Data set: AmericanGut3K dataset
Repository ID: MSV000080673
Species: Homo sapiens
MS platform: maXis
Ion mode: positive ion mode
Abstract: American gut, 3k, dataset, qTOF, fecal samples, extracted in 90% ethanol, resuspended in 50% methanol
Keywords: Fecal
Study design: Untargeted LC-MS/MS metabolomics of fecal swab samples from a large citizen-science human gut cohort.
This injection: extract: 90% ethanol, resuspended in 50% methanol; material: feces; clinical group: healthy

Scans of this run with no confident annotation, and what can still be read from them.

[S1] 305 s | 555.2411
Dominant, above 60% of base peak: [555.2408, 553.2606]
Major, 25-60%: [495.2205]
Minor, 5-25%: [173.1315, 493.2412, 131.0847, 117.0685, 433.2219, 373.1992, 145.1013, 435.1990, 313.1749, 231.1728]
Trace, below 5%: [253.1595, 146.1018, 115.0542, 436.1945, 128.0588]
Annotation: Tentative composition C25H40NaO12+. Another ion of the same compound would help confirm this.
Peak assignments: 555.2408 precursor | 493.2412 C24H38NaO9+ | 433.2219 C24H33O7+ | 313.1749 C18H26NaO3+ | 231.1728 C16H23O+ | 173.1315 C13H17+ | 145.1013 C11H13+ | 131.0847 C10H11+ | 117.0685 C9H9+ | 115.0542 C9H7+

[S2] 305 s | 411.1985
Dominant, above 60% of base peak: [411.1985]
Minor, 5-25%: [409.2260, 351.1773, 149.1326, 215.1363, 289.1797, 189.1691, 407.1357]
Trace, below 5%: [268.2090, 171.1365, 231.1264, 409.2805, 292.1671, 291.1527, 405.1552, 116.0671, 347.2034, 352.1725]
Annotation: Tentative composition C19H32NaO8+.

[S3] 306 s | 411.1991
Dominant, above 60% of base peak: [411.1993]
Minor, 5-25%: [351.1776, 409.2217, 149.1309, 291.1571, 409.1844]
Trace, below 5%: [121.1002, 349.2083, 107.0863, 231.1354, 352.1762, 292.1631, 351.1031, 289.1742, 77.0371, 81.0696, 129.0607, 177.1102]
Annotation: Ion C19H32NaO8+, likely [M+Na]+ of C19H32O8; structure open. Likely class: Carboxylic acids and derivatives. This scan alone may not settle the call.
Peak assignments: 411.1993 precursor | 289.1742 C16H26NaO3+ | 231.1354 C13H20NaO2+ | 177.1102 C8H17O4+ | 149.1309 C11H17+ | 121.1002 C9H13+ | 81.0696 C6H9+ | 77.0371 C6H5+

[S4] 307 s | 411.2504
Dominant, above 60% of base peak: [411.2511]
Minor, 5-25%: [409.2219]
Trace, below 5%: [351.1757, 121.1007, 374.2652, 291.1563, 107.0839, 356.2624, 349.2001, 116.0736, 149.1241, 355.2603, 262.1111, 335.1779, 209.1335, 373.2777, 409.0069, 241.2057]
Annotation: Tentative composition C24H36NaO4+. This scan alone may not settle the call.

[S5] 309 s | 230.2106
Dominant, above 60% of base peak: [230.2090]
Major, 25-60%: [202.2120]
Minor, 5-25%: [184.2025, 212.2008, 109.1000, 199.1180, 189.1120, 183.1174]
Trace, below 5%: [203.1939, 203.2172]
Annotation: Ion formula C13H28NO2+; adduct and structure open. This scan alone may not settle the call.

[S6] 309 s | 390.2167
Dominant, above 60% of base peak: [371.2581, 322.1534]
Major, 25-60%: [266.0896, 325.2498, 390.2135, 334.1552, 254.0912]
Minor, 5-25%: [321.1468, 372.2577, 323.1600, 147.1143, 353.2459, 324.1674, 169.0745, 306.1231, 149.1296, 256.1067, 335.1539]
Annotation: Ion C24H28N3O2+, likely [M+H]+ of C24H27N3O2; structure open. Likely class: Indoles and derivatives.
Peak assignments: 390.2135 precursor | 334.1552 C20H20N3O2+ | 324.1674 C19H22N3O2+ | 323.1600 C19H21N3O2+• | 322.1534 C19H20N3O2+ | 321.1468 C19H19N3O2+• | 306.1231 C18H16N3O2+ | 266.0896 C15H12N3O2+ | 256.1067 C14H14N3O2+ | 254.0912 C14H12N3O2+ | 169.0745 C11H9N2+
Structure candidates for C24H27N3O2 [M+H]+, most likely first: C=CC(C)(C)c1[nH]c2cc(CC=C(C)C)ccc2c1C=c1nc(O)c(=C)nc1O, p=4% | C=CC(C)(C)c1[nH]c2ccc(CC=C(C)C)cc2c1C=c1nc(O)c(=C)[nH]c1=O, p=4% | C=CC(C)(C)c1[nH]c2c(CC=C(C)C)cccc2c1C=c1nc(O)c(=C)[nH]c1=O, p=4% | other, p=88%

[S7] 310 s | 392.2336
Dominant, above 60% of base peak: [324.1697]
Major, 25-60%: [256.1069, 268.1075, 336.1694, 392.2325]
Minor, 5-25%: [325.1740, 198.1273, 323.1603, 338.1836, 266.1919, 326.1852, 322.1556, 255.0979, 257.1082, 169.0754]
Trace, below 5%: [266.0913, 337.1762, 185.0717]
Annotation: Reads as metal adduct ion.

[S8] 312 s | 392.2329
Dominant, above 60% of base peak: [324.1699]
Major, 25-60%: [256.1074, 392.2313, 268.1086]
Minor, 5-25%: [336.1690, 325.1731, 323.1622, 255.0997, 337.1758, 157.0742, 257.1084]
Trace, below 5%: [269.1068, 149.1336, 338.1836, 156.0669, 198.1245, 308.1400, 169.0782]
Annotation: Reads as metal adduct ion.

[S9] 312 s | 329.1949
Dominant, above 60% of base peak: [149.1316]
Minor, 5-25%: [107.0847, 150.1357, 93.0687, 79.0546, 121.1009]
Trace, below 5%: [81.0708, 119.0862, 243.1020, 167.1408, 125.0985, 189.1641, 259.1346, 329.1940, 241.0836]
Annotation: Ion C17H29O6+, likely [M+H]+ of C17H28O6; structure open. Likely class: Carboxylic acids and derivatives.
Peak assignments: 329.1940 precursor | 149.1316 C11H17+ | 121.1009 C9H13+ | 107.0847 C8H11+ | 93.0687 C7H9+ | 79.0546 C6H7+

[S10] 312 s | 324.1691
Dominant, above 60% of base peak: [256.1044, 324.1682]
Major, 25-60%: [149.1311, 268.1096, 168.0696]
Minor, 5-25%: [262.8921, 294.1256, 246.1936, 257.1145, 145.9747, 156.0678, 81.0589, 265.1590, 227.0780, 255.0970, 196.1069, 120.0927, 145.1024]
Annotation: Ion formula C19H22N3O2+; adduct and structure open. This scan alone may not settle the call.

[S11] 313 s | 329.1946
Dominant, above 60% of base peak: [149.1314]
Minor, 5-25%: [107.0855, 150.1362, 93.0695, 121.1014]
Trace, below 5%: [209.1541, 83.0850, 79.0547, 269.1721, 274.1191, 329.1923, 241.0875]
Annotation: Ion C17H29O6+, likely [M+H]+ of C17H28O6; structure open. Likely class: Carboxylic acids and derivatives.
Peak assignments: 329.1923 precursor | 149.1314 C11H17+ | 121.1014 C9H13+ | 107.0855 C8H11+ | 93.0695 C7H9+

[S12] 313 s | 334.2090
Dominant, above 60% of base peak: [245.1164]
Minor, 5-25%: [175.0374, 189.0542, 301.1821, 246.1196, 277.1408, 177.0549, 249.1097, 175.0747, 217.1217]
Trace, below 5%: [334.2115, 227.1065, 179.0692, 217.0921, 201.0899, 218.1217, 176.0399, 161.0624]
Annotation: Ion C20H29O4+, likely [M+H]+ of C20H28O4; structure open. What was isolated is the M+1 isotope of that ion.

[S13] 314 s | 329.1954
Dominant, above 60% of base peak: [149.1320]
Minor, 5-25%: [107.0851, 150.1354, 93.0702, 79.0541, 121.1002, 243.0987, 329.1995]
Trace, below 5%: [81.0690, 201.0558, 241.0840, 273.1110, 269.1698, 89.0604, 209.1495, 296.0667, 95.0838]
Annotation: Ion C17H29O6+, likely [M+H]+ of C17H28O6; structure open. Likely class: Carboxylic acids and derivatives.
Peak assignments: 149.1320 C11H17+ | 121.1002 C9H13+ | 107.0851 C8H11+ | 93.0702 C7H9+ | 81.0690 C6H9+ | 79.0541 C6H7+

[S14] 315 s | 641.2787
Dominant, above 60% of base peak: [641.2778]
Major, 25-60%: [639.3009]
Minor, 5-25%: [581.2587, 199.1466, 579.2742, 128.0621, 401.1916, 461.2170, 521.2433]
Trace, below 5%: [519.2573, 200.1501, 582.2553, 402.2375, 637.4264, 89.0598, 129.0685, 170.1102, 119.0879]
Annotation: Precursor loses C2H4O2 to 581.2587, C6H12O6 to 461.2170. Fragments with one fitting formula: 89.0598 C4H9O2+.

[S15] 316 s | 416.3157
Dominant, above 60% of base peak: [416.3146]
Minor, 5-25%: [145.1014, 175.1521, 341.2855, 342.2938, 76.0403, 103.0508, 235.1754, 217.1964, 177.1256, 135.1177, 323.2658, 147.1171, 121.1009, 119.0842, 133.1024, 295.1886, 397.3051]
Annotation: Ion formula C26H42NO3+; adduct and structure open.

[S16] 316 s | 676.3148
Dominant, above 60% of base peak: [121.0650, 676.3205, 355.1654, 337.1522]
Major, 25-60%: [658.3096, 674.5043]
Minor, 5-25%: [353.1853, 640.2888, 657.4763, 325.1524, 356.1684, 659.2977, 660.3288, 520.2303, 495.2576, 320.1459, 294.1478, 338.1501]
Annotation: Precursor loses 2 H2O to 640.2888. Fragments with one fitting formula: 121.0650 C8H9O+.

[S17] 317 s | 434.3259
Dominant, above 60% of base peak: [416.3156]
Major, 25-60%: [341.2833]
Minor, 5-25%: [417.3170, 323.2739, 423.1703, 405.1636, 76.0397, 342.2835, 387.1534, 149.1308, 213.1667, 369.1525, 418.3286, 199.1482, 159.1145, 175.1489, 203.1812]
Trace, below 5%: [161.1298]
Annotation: Likely Glycolithocholic acid, CC(CCC(=O)NCC(=O)O)C1CCC2C3CCC4CC(O)CCC4(C)C3CCC12C or a close isomer (C26H43NO4, [M+H]+). This scan alone may not settle the call.
Peak assignments: 416.3156 C26H42NO3+ | 341.2833 C24H37O+ | 323.2739 C24H35+ | 199.1482 C15H19+ | 149.1308 C11H17+ | 76.0397 C2H6NO2+

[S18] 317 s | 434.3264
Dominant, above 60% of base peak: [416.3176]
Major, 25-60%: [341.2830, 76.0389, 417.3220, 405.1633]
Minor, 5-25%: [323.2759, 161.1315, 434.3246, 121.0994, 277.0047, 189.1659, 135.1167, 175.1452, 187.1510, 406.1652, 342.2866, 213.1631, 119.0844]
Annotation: Ion formula C26H44NO4+; adduct and structure open. This scan alone may not settle the call.

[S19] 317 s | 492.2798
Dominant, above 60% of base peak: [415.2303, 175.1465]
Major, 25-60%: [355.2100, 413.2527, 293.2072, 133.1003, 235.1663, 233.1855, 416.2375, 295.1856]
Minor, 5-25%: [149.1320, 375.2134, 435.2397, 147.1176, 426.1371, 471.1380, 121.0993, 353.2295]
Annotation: Ion C23H42NO10+, likely [M+NH4]+ of C23H38O10; structure open.
Peak assignments: 416.2375 C21H36O8+• | 415.2303 C21H35O8+ | 413.2527 C22H37O7+ | 375.2134 C22H31O5+ | 355.2100 C19H31O6+ | 353.2295 C20H33O5+ | 235.1663 C15H23O2+ | 175.1465 C13H19+ | 149.1320 C11H17+ | 133.1003 C10H13+

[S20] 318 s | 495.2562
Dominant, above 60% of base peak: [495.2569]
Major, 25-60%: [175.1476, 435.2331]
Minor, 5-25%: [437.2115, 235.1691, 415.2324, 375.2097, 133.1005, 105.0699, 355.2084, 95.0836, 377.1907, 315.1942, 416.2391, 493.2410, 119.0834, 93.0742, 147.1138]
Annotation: Tentative composition C24H40NaO9+. This scan alone may not settle the call.
Peak assignments: 495.2569 precursor | 435.2331 C22H36NaO7+ | 416.2391 C21H36O8+• | 415.2324 C21H35O8+ | 377.1907 C19H30NaO6+ | 375.2097 C20H32NaO5+ | 235.1691 C15H23O2+ | 175.1476 C13H19+ | 133.1005 C10H13+ | 105.0699 C8H9+

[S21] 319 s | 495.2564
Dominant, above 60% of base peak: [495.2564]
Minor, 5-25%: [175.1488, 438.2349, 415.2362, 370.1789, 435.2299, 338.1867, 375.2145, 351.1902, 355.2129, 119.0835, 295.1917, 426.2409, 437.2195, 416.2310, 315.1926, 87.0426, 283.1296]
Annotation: Tentative composition C24H40NaO9+. This scan alone may not settle the call.

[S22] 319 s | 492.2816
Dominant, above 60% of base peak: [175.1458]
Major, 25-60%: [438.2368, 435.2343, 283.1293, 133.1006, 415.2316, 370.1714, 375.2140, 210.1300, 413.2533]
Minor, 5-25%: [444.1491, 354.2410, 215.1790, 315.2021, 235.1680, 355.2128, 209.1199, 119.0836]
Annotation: Ion formula C23H42NO10+; adduct and structure open. This scan alone may not settle the call.
Peak assignments: 415.2316 C21H35O8+ | 413.2533 C22H37O7+ | 375.2140 C22H31O5+ | 370.1714 C14H28NO10+ | 355.2128 C22H29NO3+• | 235.1680 C15H23O2+ | 215.1790 C16H23+ | 209.1199 C15H15N+• | 175.1458 C13H19+ | 133.1006 C10H13+

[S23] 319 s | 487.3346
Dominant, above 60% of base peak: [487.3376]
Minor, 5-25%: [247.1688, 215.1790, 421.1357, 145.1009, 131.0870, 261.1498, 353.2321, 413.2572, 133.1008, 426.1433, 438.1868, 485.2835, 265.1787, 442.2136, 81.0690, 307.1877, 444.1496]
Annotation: Fragments with one fitting formula: 145.1009 C11H13+, 133.1008 C10H13+, 81.0690 C6H9+.

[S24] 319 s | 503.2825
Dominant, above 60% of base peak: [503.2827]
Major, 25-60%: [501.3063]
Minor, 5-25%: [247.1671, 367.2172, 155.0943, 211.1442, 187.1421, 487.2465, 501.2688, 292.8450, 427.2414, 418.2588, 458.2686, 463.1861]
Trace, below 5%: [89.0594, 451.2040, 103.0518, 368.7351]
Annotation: Fragments with one fitting formula: 89.0594 C4H9O2+.

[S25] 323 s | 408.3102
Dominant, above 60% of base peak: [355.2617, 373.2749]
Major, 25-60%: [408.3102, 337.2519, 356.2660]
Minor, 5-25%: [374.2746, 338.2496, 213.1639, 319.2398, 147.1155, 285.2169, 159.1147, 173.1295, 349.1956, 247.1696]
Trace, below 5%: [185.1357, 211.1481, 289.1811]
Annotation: Ion C24H42NO4+, likely [M+NH4]+ of C24H38O4; structure open. This scan alone may not settle the call.
Peak assignments: 408.3102 precursor | 355.2617 C24H35O2+ | 337.2519 C24H33O+ | 319.2398 C24H31+ | 247.1696 C16H23O2+ | 213.1639 C16H21+ | 211.1481 C16H19+ | 159.1147 C12H15+ | 147.1155 C11H15+
Structure candidates for C24H38O4 [M+NH4]+, most likely first: 3a,7k-chenodeoxy-cholic-acid, CC(CCC(=O)O)C1CCC2C3C(=O)CC4CC(O)CCC4(C)C3CCC12C, p=30% | 7alpha-hydroxy-3-oxo-5beta-cholan-24-oate, CC(CCC(=O)O)C1CCC2C3C(O)CC4CC(=O)CCC4(C)C3CCC12C, p=12% | Apocholic acid, CC(CCC(=O)O)C1CCC2=C3CCC4CC(O)CCC4(C)C3CC(O)C21C, p=6% | CC(CCC(=O)O)C1CCC2C3CC(=O)C4CC(O)CCC4(C)C3CCC12C, p=3% | other, p=49%
